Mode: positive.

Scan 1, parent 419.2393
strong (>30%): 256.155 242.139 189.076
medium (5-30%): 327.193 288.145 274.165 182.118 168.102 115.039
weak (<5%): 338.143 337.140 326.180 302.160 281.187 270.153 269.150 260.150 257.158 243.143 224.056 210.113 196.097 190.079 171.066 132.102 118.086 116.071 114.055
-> Ion formula probably C19H35N2O8+. Retention time: 3.2 min.
Assigned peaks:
  m/z 327.193 C16H27N2O5+ (C3H8O3 lost)
  m/z 302.160 C14H24NO6+
  m/z 288.145 C13H22NO6+
  m/z 274.165 C13H24NO5+
  m/z 260.150 C12H22NO5+
  m/z 256.155 C13H22NO4+
  m/z 242.139 C12H20NO4+
  m/z 189.076 C8H13O5+
  m/z 182.118 C10H16NO2+
  m/z 168.102 C9H14NO2+
  m/z 115.039 C5H7O3+

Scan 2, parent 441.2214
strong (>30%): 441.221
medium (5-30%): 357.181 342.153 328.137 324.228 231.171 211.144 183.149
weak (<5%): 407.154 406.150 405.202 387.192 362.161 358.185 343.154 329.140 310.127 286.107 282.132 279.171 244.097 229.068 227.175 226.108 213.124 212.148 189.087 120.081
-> Ion formula probably C21H33N2O8+. A better scan would help confirm this. Retention time: 3.2 min.
Assigned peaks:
  m/z 441.221 precursor
  m/z 405.202 C21H29N2O6+ (2 H2O lost)
  m/z 387.192 C21H27N2O5+ (3 H2O lost)
  m/z 362.161 C19H24NO6+ (C2H9NO2 lost)
  m/z 357.181 C20H25N2O4+ (CH8O4 lost)
  m/z 279.171 C15H23N2O3+
  m/z 231.171 C11H23N2O3+
  m/z 227.175 C12H23N2O2+
  m/z 226.108 C11H16NO4+
  m/z 213.124 C10H17N2O3+
  m/z 211.144 C11H19N2O2+
  m/z 189.087 C7H13N2O4+
  m/z 183.149 C10H19N2O+
  m/z 120.081 C8H10N+

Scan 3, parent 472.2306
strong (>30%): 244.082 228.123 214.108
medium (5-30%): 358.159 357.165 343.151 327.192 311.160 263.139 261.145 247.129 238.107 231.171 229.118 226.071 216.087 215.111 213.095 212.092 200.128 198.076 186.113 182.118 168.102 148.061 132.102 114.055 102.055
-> C21H34N3O9+; most likely C21H33N3O9 as [M+H]+. No structure assigned. A better scan would help confirm this. Retention time: 3.1 min.
Assigned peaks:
  m/z 357.165 C16H25N2O7+
  m/z 343.151 C15H23N2O7+
  m/z 327.192 C16H27N2O5+
  m/z 311.160 C15H23N2O5+
  m/z 263.139 C14H19N2O3+
  m/z 261.145 C11H21N2O5+
  m/z 247.129 C10H19N2O5+
  m/z 244.082 C10H14NO6+
  m/z 238.107 C12H16NO4+
  m/z 231.171 C11H23N2O3+
  m/z 229.118 C10H17N2O4+
  m/z 228.123 C11H18NO4+
  m/z 226.071 C10H12NO5+
  m/z 216.087 C9H14NO5+
  m/z 214.108 C10H16NO4+
  m/z 212.092 C10H14NO4+
  m/z 200.128 C10H18NO3+
  m/z 198.076 C9H12NO4+
  m/z 186.113 C9H16NO3+
  m/z 182.118 C10H16NO2+
  m/z 168.102 C9H14NO2+
  m/z 148.061 C5H10NO4+
  m/z 132.102 C6H14NO2+
  m/z 114.055 C5H8NO2+
  m/z 102.055 C4H8NO2+

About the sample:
Species: Streptomyces sp. BK208
Instrument: Q Exactive
Sample metadata: strain: Streptomyces sp. BK208; material: culture supernatant; medium: R2A; extract: methanol-water (1:1); method: C18 reverse phase, positive mode, Q Exactive
Study: Populus trees 153 microbial isolates
